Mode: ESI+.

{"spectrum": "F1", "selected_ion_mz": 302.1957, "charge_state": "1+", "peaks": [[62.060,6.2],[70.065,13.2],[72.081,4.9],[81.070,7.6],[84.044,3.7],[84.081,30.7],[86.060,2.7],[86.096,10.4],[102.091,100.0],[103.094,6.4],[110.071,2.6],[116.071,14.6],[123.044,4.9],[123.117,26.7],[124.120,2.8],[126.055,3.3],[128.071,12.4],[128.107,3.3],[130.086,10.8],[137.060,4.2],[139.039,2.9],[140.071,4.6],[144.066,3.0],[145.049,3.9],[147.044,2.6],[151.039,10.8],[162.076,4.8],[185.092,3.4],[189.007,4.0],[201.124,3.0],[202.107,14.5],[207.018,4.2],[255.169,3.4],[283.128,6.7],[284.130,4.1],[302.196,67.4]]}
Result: C15H28NO5+; most likely C15H27NO5 as [M+H]+. No structure assigned. Estimated probability 0.82. RT = 30 s.
Structure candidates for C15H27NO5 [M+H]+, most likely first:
CC1(C)CC(OC(=O)CCC(=O)O)CC(C)(C)N1CCO 0.31
CCON1C(C)(C)CC(OC(=O)CCC(=O)O)CC1(C)C 0.08
something else 0.61
Assigned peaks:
62.060: C2H8NO+
70.065: C4H8N+
72.081: C4H10N+
81.070: C6H9+
84.081: C5H10N+
86.096: C5H12N+
102.091: C5H12NO+
116.071: C5H10NO2+
123.044: C7H7O2+
123.117: C9H15+
128.071: C6H10NO2+
130.086: C6H12NO2+
137.060: C8H9O2+
140.071: C7H10NO2+
151.039: C8H7O3+
162.076: C6H12NO4+
202.107: C9H16NO4+
302.196: precursor

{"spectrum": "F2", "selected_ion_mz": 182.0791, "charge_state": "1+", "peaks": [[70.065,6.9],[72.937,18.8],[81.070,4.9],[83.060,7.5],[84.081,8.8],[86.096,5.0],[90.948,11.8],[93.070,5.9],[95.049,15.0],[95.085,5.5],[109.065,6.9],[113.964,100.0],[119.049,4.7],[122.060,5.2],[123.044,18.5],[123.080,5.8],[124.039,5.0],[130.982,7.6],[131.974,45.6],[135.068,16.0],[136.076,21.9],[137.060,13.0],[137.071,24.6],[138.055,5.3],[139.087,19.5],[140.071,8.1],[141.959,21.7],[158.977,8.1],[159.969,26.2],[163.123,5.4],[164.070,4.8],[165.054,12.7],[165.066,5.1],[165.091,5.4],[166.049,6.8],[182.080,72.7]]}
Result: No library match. No confident formula. By mass alone: 138.055 C7H8NO2+, 86.096 C5H12N+, 84.081 C5H10N+, 70.065 C4H8N+. RT = 29 s

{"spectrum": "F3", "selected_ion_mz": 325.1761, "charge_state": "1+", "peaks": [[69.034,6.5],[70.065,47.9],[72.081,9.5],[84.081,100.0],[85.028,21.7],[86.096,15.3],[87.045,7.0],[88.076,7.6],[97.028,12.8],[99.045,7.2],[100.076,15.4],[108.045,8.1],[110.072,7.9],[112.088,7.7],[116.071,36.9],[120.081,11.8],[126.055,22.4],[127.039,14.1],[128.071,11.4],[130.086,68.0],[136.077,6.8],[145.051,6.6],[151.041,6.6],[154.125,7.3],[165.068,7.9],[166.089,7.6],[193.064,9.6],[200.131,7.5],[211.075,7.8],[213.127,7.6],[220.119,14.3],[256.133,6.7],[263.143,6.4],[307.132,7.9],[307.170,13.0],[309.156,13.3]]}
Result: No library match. Formula candidates: C16H25N2O5+, score 0.30. By mass alone: 128.071 C6H10NO2+, 120.081 C8H10N+, 116.071 C5H10NO2+, 108.045 C6H6NO+, 99.045 C5H7O2+, 88.076 C4H10NO+, 87.045 C4H7O2+, 86.096 C5H12N+, 85.028 C4H5O2+, 84.081 C5H10N+, 72.081 C4H10N+, 70.065 C4H8N+, 69.034 C4H5O+. RT = 31 s

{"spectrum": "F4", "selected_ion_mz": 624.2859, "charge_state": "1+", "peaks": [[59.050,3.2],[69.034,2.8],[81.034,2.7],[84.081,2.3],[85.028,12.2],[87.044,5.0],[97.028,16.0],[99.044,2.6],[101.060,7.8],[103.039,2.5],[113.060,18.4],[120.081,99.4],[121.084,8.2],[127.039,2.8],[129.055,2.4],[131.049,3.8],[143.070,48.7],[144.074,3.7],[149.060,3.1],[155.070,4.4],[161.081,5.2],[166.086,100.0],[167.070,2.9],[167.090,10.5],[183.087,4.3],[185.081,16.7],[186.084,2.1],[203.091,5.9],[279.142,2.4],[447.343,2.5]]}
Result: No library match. No confident formula. By mass alone: 120.081 C8H10N+, 87.044 C4H7O2+, 85.028 C4H5O2+. RT = 28 s

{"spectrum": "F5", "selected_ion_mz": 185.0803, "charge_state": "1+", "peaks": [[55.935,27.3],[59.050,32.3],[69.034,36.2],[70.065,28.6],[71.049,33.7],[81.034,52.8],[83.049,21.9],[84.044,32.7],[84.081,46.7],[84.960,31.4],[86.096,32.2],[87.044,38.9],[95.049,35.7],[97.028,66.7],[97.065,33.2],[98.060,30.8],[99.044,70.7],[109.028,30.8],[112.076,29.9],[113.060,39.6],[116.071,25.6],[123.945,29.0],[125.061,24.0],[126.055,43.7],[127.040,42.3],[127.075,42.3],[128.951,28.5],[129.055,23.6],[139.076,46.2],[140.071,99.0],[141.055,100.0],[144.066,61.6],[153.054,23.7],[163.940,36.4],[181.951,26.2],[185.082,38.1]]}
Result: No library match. No confident formula. Losses from the precursor: CH4O to 153.054, CH2O2 to 139.076. By mass alone: 144.066 C6H10NO3+, 116.071 C5H10NO2+, 87.044 C4H7O2+, 59.050 C3H7O+. RT = 27 s

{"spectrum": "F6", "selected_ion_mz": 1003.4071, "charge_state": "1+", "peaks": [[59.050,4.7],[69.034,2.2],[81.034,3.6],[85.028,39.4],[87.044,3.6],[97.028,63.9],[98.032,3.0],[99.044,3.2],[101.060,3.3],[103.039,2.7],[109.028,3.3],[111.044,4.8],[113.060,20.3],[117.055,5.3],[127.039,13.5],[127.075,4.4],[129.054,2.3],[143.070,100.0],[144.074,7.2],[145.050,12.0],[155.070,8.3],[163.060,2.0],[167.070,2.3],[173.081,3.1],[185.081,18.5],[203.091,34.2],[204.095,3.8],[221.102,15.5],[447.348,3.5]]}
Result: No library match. No confident formula. By mass alone: 117.055 C5H9O3+, 85.028 C4H5O2+. RT = 28 s

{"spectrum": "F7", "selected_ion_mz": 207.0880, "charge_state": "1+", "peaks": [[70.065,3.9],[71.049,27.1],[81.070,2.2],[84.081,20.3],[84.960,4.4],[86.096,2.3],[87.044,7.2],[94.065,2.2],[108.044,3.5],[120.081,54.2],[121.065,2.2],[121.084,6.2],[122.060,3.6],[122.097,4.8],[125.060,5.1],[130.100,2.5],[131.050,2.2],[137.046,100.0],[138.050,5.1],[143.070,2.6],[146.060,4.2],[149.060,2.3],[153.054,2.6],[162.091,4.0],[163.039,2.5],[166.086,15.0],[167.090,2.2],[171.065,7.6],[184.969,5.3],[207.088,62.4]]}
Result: Tentative composition C9H11N4O2+. This spectrum alone may not be enough to confirm it. Estimated probability 0.75. RT = 28 s.
Structure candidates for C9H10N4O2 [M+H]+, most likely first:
CC(=O)CCn1cnc2c(=O)[nH]cnc21 (in silico) 0.08
CC(=O)CCn1cnc2nc[nH]c(=O)c21 (in silico) 0.05
9-(oxolan-2-yl)-1H-purin-6-one, O=c1[nH]cnc2c1ncn2C1CCCO1 0.03
something else 0.84
Assigned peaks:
71.049: C4H7O+
87.044: C4H7O2+
120.081: C8H10N+ (loss of CHN3O2)
125.060: C7H9O2+ (loss of C2H2N4)
137.046: C5H5N4O+ (loss of C4H6O)
171.065: C9H7N4+ (loss of 2 H2O)
207.088: precursor

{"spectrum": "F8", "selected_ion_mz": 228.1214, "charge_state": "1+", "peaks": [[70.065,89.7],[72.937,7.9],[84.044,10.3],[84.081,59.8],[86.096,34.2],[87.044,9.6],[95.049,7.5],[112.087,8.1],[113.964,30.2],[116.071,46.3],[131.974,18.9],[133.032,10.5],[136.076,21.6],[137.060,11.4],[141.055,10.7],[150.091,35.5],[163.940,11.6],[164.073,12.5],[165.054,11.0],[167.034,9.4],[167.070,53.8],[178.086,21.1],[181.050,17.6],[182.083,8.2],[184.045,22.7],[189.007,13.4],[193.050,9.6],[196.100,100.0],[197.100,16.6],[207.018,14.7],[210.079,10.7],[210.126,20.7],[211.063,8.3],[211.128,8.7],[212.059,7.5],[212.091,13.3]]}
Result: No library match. No confident formula. By mass alone: 116.071 C5H10NO2+, 87.044 C4H7O2+, 86.096 C5H12N+, 84.081 C5H10N+, 84.044 C4H6NO+, 70.065 C4H8N+. RT = 32 s

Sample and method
Organism or sample type: Homo sapiens
Mass spectrometer: Q Exactive
Preparation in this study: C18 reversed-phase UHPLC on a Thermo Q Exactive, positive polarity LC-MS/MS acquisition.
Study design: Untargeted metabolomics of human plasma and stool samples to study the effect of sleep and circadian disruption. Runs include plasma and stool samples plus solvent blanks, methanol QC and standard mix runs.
Material: feces
Method: C18 RP-UHPLC, positive mode, Q Exactive
Project: ONR HumanStudy
Tags: Sleep
